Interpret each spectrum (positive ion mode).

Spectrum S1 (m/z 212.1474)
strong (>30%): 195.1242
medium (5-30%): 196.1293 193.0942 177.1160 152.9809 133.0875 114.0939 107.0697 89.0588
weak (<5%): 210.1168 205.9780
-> By mass alone: 107.0697 C4H11O3+. Elutes at 0.9 min.

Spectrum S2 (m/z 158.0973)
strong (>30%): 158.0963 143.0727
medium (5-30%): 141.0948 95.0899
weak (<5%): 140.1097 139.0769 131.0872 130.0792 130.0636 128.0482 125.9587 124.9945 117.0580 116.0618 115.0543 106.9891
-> Ion formula probably C11H12N+. May be an in-source fragment. Elutes at 2.2 min.
Peak formulas, by exact mass: 115.0543: C9H7+ | 116.0618: C9H8+• | 117.0580: C8H7N+• | 143.0727: C10H9N+• | 158.0963: C11H12N+ precursor

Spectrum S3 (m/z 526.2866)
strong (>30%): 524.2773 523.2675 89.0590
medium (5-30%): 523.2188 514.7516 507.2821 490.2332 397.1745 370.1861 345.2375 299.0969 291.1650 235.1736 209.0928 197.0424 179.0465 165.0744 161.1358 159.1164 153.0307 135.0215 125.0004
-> By mass alone: 159.1164 C12H15+, 89.0590 C4H9O2+. Elutes at 3.1 min.

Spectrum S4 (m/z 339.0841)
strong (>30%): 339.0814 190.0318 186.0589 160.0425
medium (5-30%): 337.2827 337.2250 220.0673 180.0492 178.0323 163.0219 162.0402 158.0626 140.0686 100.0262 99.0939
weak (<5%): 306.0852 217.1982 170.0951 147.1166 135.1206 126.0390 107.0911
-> [M+H]+ of C15H18N2O3S2; best candidate, uncertain: Pyochelin Methyl Ester, COC(=O)C1CSC(C2CSC(c3ccccc3O)=N2)N1C. Class: Carboxylic acids and derivatives. Elutes at 5.5 min.
Possible structures for C15H18N2O3S2 [M+H]+ (probability): Pyochelin Methyl Ester, COC(=O)C1CSC(C2CSC(c3ccccc3O)=N2)N1C (0.50) | Thiazostatin B, CN1C(C2CSC(c3ccccc3O)=N2)SCC1(C)C(=O)O (0.22) | none of these (0.28)
Peak formulas, by exact mass: 147.1166: C11H15+ | 158.0626: C7H12NOS+ | 160.0425: C6H10NO2S+ | 162.0402: C6H12NS2+ | 170.0951: C12H12N+ | 178.0323: C9H8NOS+ | 186.0589: C8H12NO2S+ | 190.0318: C10H8NOS+ | 339.0814: C15H19N2O3S2+ precursor

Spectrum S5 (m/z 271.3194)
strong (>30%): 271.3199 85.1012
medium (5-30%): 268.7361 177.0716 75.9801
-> Ion formula probably C18H40N+. What was isolated is the M+1 isotope of that ion. Elutes at 8.5 min.

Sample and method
Source: Homo sapiens
Instrument: maXis impact HD
Preparation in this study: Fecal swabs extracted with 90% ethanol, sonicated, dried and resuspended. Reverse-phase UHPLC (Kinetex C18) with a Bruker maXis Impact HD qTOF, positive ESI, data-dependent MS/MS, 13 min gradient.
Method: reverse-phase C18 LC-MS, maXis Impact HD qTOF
Extract: 90% ethanol-water
Material: stool (fecal swab)
Dataset: American Gut Phase 1 - Metabolomics
